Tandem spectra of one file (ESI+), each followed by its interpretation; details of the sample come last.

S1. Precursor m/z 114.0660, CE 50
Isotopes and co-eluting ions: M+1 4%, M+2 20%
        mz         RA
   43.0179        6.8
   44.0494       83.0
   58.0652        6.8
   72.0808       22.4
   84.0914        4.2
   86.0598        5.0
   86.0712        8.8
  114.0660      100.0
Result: Likely Creatinine, CN1CC(=O)NC1=N (C4H7N3O, [M+H]+). Class: Carboxylic acids and derivatives. Confidence 0.87. Observed at 1104 s.
Peak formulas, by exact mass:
  m/z 114.0660 C4H8N3O+ (precursor)
  m/z 86.0712 C3H8N3+
  m/z 58.0652 C3H8N+
  m/z 44.0494 C2H6N+
  m/z 43.0179 C2H3O+
Candidates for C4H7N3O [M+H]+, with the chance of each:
  Creatinine, CN1CC(=O)NC1=N (87%)
  not listed (13%)

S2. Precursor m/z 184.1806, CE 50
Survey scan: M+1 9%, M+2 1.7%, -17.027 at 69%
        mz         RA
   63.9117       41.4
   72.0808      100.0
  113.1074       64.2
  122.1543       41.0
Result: C10H22N3+; most likely C10H21N3 as [M+H]+. No structure assigned. Confidence 0.77. Observed at 1099 s.
Peak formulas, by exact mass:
  m/z 113.1074 C6H13N2+
  m/z 72.0808 C4H10N+

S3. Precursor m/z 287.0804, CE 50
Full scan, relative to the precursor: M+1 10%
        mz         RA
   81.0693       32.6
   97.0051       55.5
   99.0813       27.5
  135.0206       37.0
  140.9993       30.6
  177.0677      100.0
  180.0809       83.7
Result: Ion formula probably C9H21O6P2+. Confidence 0.70. Observed at 1103 s.
Peak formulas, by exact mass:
  m/z 177.0677 C7H14O3P+
  m/z 135.0206 C4H8O3P+
  m/z 99.0813 C6H11O+
  m/z 97.0051 CH6O3P+
  m/z 81.0693 C6H9+
Candidates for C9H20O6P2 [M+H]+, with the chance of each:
  CCC1(COP(C)(=O)OC)COP(C)(=O)OC1 (26%)
  not listed (74%)

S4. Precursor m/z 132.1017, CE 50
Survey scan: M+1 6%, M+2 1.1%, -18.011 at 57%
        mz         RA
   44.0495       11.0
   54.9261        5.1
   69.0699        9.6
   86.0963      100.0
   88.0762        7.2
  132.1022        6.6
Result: C6H14NO2+; most likely C6H13NO2 as [M+H]+. No structure assigned. Class: Carboxylic acids and derivatives. Confidence 0.83. Observed at 1096 s.
Peak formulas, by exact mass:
  m/z 132.1022 C6H14NO2+ (precursor)
  m/z 88.0762 C4H10NO+
  m/z 86.0963 C5H12N+
  m/z 69.0699 C5H9+
  m/z 44.0495 C2H6N+
Candidates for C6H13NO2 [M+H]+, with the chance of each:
  Leucine, CC(C)CC(N)C(=O)O (27%)
  Isoleucine, CCC(C)C(N)C(=O)O (4%)
  not listed (69%)

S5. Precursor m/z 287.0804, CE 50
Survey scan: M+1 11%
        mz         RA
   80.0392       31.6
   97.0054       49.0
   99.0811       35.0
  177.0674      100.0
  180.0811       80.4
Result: [M+H]+ of C9H20O6P2; best candidate, uncertain: CCC1(COP(C)(=O)OC)COP(C)(=O)OC1. A better scan would help confirm this. Confidence 0.66. Observed at 1094 s.
Peak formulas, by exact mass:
  m/z 177.0674 C7H14O3P+
  m/z 99.0811 C6H11O+
  m/z 97.0054 CH6O3P+
Candidates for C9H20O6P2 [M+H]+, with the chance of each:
  CCC1(COP(C)(=O)OC)COP(C)(=O)OC1 (66%)
  not listed (34%)

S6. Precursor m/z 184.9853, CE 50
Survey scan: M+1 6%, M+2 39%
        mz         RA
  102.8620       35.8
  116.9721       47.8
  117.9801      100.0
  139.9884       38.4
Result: Reads as inorganic or metal-containing ion. Confidence 0.65. Observed at 1100 s.

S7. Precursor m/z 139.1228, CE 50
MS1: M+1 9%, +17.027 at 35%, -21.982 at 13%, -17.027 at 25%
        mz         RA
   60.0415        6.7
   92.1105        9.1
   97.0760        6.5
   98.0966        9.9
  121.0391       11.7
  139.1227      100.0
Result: Ion formula probably C8H15N2+. Observed at 1100 s.

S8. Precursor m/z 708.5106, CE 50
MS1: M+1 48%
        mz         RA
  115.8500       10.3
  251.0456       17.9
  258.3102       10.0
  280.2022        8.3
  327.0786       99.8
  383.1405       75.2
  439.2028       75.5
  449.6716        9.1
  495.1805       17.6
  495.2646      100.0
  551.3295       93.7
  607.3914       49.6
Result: Ranked ion formulas (unconfirmed): C44H71NO4P+ (76% of fragment height). Observed at 1104 s.

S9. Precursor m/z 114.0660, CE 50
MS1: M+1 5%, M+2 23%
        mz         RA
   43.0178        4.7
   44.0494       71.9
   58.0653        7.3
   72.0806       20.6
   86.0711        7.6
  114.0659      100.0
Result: Likely Creatinine, CN1CC(=O)NC1=N (C4H7N3O, [M+H]+). Class: Carboxylic acids and derivatives. Confidence 0.87. Observed at 1099 s.
Peak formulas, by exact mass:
  m/z 114.0659 C4H8N3O+ (precursor)
  m/z 86.0711 C3H8N3+
  m/z 58.0653 C3H8N+
  m/z 44.0494 C2H6N+
  m/z 43.0178 C2H3O+
Candidates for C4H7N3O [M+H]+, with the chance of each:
  Creatinine, CN1CC(=O)NC1=N (87%)
  not listed (13%)

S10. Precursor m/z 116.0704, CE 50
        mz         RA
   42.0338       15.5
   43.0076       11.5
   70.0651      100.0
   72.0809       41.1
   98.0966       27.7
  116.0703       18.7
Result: C5H10NO2+; most likely C5H9NO2 as [M+H]+. No structure assigned. Class: Carboxylic acids and derivatives. Confidence 0.85. The spectrum may be mixed. Observed at 1101 s.
Peak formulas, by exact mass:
  m/z 116.0703 C5H10NO2+ (precursor)
  m/z 72.0809 C4H10N+
  m/z 70.0651 C4H8N+
  m/z 42.0338 C2H4N+
Candidates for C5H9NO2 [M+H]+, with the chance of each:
  Proline, O=C(O)C1CCCN1 (43%)
  3-amino-4,4-dimethyloxetan-2-one, CC1(C)OC(=O)C1N (3%)
  not listed (54%)

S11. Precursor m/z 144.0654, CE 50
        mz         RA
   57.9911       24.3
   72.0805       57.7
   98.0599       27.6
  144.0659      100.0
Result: C6H10NO3+; most likely C6H9NO3 as [M+H]+. No structure assigned. Confidence 0.83. The spectrum may be mixed. Observed at 1095 s.
Peak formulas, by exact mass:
  m/z 144.0659 C6H10NO3+ (precursor)
  m/z 98.0599 C5H8NO+
  m/z 72.0805 C4H10N+
Candidates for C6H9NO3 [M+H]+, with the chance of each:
  Trimethadione, CN1C(=O)OC(C)(C)C1=O (38%)
  not listed (62%)

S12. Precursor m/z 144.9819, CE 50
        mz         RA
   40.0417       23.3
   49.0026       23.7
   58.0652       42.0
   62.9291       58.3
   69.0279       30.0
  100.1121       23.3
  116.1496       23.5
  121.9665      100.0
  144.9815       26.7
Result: Reads as inorganic or metal-containing ion. A better scan would help confirm this. Confidence 0.78. Observed at 1099 s.

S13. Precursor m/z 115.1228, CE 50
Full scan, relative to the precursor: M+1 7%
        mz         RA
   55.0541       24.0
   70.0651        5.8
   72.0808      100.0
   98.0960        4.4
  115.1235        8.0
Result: C6H15N2+; most likely C6H14N2 as [M+H]+. No structure assigned. Confidence 0.74. Observed at 1097 s.
Peak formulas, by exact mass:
  m/z 115.1235 C6H15N2+ (precursor)
  m/z 98.0960 C6H12N+
  m/z 72.0808 C4H10N+
  m/z 70.0651 C4H8N+
  m/z 55.0541 C4H7+
Candidates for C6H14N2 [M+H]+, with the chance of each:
  2,4,5-trimethylimidazolidine, CC1NC(C)C(C)N1 (5%)
  2-methyl-1,3-diazepane, CC1NCCCCN1 (4%)
  N'-ethenylbutane-1,4-diamine, C=CNCCCCN (4%)
  2-(aziridin-1-yl)-2-methylpropan-1-amine, CC(C)(CN)N1CC1 (3%)
  not listed (84%)

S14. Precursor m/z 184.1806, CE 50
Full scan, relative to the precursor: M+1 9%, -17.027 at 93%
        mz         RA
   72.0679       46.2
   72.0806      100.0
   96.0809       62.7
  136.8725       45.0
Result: C10H22N3+; most likely C10H21N3 as [M+H]+. No structure assigned. Confidence 0.78. Observed at 1104 s.
Peak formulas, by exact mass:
  m/z 96.0809 C6H10N+
  m/z 72.0806 C4H10N+

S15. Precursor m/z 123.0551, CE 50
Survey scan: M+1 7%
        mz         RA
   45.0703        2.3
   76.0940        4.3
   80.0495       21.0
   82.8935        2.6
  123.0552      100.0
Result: C6H7N2O+; most likely C6H6N2O as [M+H]+. No structure assigned. Confidence 0.83. Observed at 1097 s.
Peak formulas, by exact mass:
  m/z 123.0552 C6H7N2O+ (precursor)
  m/z 80.0495 C5H6N+
Candidates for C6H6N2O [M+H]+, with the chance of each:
  Nicotinamide, NC(=O)c1cccnc1 (43%)
  Isonicotinamide, NC(=O)c1ccncc1 (10%)
  4H-pyrrolo[1,2-e][1,2,5]oxadiazine, C1=NOc2cccn2C1 (6%)
  not listed (41%)

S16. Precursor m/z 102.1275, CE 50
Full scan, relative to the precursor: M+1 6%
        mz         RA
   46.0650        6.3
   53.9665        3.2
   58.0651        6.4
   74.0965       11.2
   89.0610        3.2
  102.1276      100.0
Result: C6H16N+; most likely C6H15N as [M+H]+. No structure assigned. Class: Organonitrogen compounds. Confidence 0.83. Observed at 1098 s.
Peak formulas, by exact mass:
  m/z 102.1276 C6H16N+ (precursor)
  m/z 74.0965 C4H12N+
  m/z 58.0651 C3H8N+
  m/z 46.0650 C2H8N+
Candidates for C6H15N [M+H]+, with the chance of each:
  Triethylamine, CCN(CC)CC (41%)
  hexylamine, CCCCCCN (19%)
  methanidyl(pentan-2-yl)azanium, [CH2-][NH2+]C(C)CCC (5%)
  not listed (35%)

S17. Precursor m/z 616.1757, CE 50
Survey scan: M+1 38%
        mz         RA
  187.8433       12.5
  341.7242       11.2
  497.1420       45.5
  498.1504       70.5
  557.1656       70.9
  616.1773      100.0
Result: Ranked ion formulas (unconfirmed): C28H30N3O13+ (77% of fragment height). Observed at 1100 s.

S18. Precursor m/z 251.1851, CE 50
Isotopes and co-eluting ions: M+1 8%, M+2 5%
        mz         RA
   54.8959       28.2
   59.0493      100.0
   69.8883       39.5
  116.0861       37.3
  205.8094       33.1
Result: Ion formula C12H27O5+; adduct and structure open. A better scan would help confirm this. Some main peaks are unassigned, so the spectrum may be mixed. Observed at 1096 s.

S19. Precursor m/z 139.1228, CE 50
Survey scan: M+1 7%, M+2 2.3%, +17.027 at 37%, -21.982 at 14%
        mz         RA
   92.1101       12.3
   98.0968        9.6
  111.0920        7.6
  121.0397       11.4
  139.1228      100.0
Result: Ion formula C8H15N2+; adduct and structure open. Observed at 1095 s.

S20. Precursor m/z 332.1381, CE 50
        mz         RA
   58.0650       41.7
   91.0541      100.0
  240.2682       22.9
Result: Ranked ion formulas (unconfirmed): C11H28NO6P2+ (71% of fragment height). Small ions: 91.0541 C7H7+, 58.0650 C3H8N+. The spectrum may be mixed. Observed at 1100 s.

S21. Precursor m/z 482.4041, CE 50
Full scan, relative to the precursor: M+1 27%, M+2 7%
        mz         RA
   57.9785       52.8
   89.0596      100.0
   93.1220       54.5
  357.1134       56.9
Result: Ion formula probably C25H56NO7+. A better scan would help confirm this. Some main peaks are unassigned, so the spectrum may be mixed. Observed at 1101 s.

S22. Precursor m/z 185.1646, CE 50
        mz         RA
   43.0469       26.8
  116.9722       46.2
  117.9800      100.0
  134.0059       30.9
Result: Reads as inorganic or metal-containing ion. A better scan would help confirm this. Confidence 0.78. The spectrum may be mixed. Observed at 1095 s.

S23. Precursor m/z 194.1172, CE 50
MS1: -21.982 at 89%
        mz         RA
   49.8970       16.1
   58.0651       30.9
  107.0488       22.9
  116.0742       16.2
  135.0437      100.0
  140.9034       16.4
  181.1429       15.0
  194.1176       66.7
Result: Mass differences fit C3H9N to 135.0437. Small ions: 107.0488 C7H7O+, 58.0651 C3H8N+. Observed at 1096 s.

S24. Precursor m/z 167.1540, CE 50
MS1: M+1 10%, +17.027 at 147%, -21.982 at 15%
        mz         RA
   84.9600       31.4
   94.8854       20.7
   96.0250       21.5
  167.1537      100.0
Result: Ion formula probably C10H19N2+. Observed at 1094 s.

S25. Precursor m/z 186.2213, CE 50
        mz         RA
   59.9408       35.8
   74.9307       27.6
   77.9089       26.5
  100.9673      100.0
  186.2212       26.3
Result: Ion formula probably C12H28N+. Some main peaks are unassigned, so the spectrum may be mixed. The spectrum may be mixed. Observed at 1094 s.

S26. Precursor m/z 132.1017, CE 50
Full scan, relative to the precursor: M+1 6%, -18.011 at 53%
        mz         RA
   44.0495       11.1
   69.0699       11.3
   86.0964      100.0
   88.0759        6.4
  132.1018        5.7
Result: Likely Leucine, CC(C)CC(N)C(=O)O or a close isomer (C6H13NO2, [M+H]+). Class: Carboxylic acids and derivatives. Confidence 0.82. Observed at 1101 s.
Peak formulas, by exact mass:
  m/z 132.1018 C6H14NO2+ (precursor)
  m/z 88.0759 C4H10NO+
  m/z 86.0964 C5H12N+
  m/z 69.0699 C5H9+
  m/z 44.0495 C2H6N+
Candidates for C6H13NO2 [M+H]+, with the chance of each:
  Leucine, CC(C)CC(N)C(=O)O (82%)
  not listed (18%)

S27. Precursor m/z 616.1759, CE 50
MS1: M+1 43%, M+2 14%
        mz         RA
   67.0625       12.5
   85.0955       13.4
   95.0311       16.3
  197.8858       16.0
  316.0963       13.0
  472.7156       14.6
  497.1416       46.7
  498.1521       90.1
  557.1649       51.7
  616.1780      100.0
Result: Ranked ion formulas (unconfirmed): C28H30N3O13+ (59% of fragment height). Observed at 1095 s.

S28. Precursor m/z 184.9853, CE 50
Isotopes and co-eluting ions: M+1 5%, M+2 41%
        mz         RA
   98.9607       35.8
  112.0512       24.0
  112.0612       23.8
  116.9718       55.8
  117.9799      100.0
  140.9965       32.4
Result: Reads as inorganic or metal-containing ion. Confidence 0.80. Observed at 1095 s.

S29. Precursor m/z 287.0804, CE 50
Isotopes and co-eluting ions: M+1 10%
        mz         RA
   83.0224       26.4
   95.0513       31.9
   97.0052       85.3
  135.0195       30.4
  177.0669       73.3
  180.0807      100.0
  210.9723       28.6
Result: Ion formula probably C9H21O6P2+. A better scan would help confirm this. Confidence 0.81. Observed at 1098 s.
Peak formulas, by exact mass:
  m/z 177.0669 C7H14O3P+
  m/z 135.0195 C4H8O3P+
  m/z 97.0052 CH6O3P+

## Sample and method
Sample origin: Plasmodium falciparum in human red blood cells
Instrument: Thermo Orbitrap Exploris 240
Health: infected
Material: red blood cells
Dose: 41 µM
Time: 12 h
Strain: PfD7-GFP
Sample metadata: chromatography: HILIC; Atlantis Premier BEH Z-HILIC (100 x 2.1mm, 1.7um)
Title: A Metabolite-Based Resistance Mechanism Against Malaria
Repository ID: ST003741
